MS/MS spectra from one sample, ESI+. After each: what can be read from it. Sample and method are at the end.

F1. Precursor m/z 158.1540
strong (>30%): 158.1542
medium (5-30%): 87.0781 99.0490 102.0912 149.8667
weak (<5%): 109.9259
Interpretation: Ion C9H20NO+, likely [M+H]+ of C9H19NO; structure open. tR 32.6 min.

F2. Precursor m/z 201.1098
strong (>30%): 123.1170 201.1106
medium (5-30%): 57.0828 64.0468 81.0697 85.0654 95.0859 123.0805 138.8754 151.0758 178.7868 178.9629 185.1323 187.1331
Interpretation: Tentative composition C8H18NaO4+. The call may need more than this one scan. tR 30.9 min.

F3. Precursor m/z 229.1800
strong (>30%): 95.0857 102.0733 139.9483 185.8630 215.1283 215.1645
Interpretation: Tentative composition C13H25O3+. tR 31.3 min.

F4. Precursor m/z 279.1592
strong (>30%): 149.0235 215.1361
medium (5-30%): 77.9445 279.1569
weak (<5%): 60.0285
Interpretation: Ion C16H23O4+, likely [M+H]+ of C16H22O4; structure open. (p = 0.83). tR 31.1 min.
Chance of each structure for C16H22O4 [M+H]+: 26% Dibutyl phthalate, CCCCOC(=O)c1ccccc1C(=O)OCCCC; 4% Octyl hydrogen phthalate, CCCCCCCCOC(=O)c1ccccc1C(=O)O; 4% Diisobutyl phthalate, CC(C)COC(=O)c1ccccc1C(=O)OCC(C)C; 66% something else
Annotated peaks: 149.0235: C8H5O3+; 279.1569: C16H23O4+ precursor

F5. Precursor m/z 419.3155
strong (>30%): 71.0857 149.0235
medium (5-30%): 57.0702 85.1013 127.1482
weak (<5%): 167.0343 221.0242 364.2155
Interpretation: Formula candidates: C26H43O4+ 0.83. Top candidate: [M+H]+ of C26H42O4. Under C26H43O4+: main product ions: 167.0343 C8H7O4+, 149.0235 C8H5O3+, 127.1482 C9H19+, 85.1013 C6H13+, 71.0857 C5H11+, 57.0702 C4H9+. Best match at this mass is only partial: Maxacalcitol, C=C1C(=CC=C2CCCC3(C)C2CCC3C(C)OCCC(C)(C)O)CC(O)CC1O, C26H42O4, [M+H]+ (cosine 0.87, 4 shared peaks). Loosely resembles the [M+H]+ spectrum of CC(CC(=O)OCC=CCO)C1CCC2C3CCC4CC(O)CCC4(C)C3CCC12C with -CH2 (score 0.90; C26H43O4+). tR 32.5 min.

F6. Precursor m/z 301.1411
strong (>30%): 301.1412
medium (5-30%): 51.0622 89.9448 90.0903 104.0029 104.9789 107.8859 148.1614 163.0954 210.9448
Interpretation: Composition C16H22NaO4+; not identified further. This ion alone may not settle the call. tR 30.7 min.

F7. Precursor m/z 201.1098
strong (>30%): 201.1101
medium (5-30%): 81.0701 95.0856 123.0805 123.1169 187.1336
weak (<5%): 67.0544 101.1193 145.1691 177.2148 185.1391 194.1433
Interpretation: Tentative composition C8H18NaO4+. tR 32.3 min.

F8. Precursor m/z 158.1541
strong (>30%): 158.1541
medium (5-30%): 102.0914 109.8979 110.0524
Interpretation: Ion C9H20NO+, likely [M+H]+ of C9H19NO; structure open. (p = 0.90). tR 31.4 min.
Annotated peaks: 102.0914: C5H12NO+ loss of C4H8; 158.1541: C9H20NO+ precursor

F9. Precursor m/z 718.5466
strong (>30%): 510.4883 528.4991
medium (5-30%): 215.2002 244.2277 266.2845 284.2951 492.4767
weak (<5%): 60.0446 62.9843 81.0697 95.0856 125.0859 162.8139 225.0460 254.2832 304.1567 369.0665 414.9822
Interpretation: Ion C39H76NO10+, likely [M+H]+ of C39H75NO10; structure open. (p = 0.91). tR 32.1 min.
Chance of each structure for C39H75NO10 [M+H]+: 16% CCCCCCCCCCCCCCCC(O)C(COC1OC(C(=O)OC)C(O)C(O)C1O)NC(=O)C(O)CCCCCCCCCCCC; 84% something else
Annotated peaks: 215.2002: C13H27O2+; 244.2277: C14H30NO2+; 266.2845: C18H36N+; 284.2951: C18H38NO+; 492.4767: C32H62NO2+; 510.4883: C32H64NO3+; 528.4991: C32H66NO4+

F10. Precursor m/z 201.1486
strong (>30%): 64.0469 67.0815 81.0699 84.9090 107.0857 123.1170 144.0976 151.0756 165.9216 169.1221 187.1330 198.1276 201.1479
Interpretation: Tentative composition C11H21O3+. (p = 0.60). tR 31.2 min.
Annotated peaks: 81.0699: C6H9+; 107.0857: C8H11+ loss of C3H10O3; 123.1170: C9H15+ loss of C2H6O3; 169.1221: C10H17O2+ loss of CH4O; 187.1330: C10H19O3+ loss of CH2; 201.1479: C11H21O3+ precursor

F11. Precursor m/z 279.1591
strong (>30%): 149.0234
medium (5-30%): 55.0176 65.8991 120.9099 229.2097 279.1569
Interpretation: Ion C16H23O4+, likely [M+H]+ of C16H22O4; structure open. (p = 0.84). tR 32.2 min.
Chance of each structure for C16H22O4 [M+H]+: 26% Dibutyl phthalate, CCCCOC(=O)c1ccccc1C(=O)OCCCC; 6% Octyl hydrogen phthalate, CCCCCCCCOC(=O)c1ccccc1C(=O)O; 5% Diisobutyl phthalate, CC(C)COC(=O)c1ccccc1C(=O)OCC(C)C; 63% something else
Annotated peaks: 55.0176: C3H3O+; 149.0234: C8H5O3+; 279.1569: C16H23O4+ precursor

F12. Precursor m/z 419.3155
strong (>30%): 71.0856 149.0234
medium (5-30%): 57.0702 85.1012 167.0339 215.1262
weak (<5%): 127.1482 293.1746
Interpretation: Formula candidates: C26H43O4+ 0.87. Under C26H43O4+: fragments: 167.0339 C8H7O4+, 149.0234 C8H5O3+, 127.1482 C9H19+, 85.1012 C6H13+, 71.0856 C5H11+, 57.0702 C4H9+. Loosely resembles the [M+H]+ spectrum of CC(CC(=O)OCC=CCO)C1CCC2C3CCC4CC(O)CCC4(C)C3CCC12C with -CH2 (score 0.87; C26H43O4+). tR 31.8 min.

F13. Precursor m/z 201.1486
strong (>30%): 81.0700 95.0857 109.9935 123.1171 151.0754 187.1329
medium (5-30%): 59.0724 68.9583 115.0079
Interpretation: Ion C11H21O3+, likely [M+H]+ of C11H20O3; structure open. (p = 0.89). tR 31.6 min.
Annotated peaks: 81.0700: C6H9+; 95.0857: C7H11+; 123.1171: C9H15+ loss of C2H6O3; 187.1329: C10H19O3+ loss of CH2

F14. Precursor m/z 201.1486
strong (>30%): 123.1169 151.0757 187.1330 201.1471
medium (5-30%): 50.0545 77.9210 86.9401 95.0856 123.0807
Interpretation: Ion C11H21O3+, likely [M+H]+ of C11H20O3; structure open. (p = 0.78). tR 30.9 min.
Annotated peaks: 95.0856: C7H11+; 123.0807: C8H11O+ loss of C3H10O2; 123.1169: C9H15+ loss of C2H6O3; 187.1330: C10H19O3+ loss of CH2; 201.1471: C11H21O3+ precursor

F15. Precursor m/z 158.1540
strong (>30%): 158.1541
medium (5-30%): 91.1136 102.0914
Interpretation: Ion C9H20NO+, likely [M+H]+ of C9H19NO; structure open. This scan alone may not settle the call. (p = 0.85). tR 31.7 min.
Annotated peaks: 102.0914: C5H12NO+ loss of C4H8; 158.1541: C9H20NO+ precursor

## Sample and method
Source given for the study: environmental samples
Preparation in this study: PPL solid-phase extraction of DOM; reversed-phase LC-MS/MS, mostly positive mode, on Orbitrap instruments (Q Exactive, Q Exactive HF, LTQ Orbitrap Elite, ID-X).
Sample metadata: material: algae extract 45% in marine DOM; method: laboratory 24; extract: PPL solid-phase extraction
Study: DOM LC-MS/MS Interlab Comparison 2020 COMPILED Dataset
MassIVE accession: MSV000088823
